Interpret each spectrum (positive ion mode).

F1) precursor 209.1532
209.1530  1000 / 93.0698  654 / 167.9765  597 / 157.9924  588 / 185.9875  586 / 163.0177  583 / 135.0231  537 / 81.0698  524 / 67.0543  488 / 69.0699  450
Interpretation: Low-mass fragments fit 93.0698 C7H9+, 81.0698 C6H9+, 69.0699 C5H9+, 67.0543 C5H7+. Eluted at 417 s.

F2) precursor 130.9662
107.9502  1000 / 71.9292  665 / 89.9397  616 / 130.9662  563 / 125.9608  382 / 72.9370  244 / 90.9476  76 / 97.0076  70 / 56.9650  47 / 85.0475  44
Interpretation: Reads as inorganic or metal-containing ion. Eluted at 417 s.

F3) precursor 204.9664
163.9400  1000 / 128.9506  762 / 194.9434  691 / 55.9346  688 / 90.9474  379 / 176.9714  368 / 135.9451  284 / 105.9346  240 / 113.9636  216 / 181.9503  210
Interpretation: Reads as inorganic or metal-containing ion. Eluted at 418 s.

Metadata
Mass spectrometer: Q Exactive
This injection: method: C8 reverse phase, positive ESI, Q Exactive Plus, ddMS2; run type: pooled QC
Project: Mice GIMap Stomach Positive
Repository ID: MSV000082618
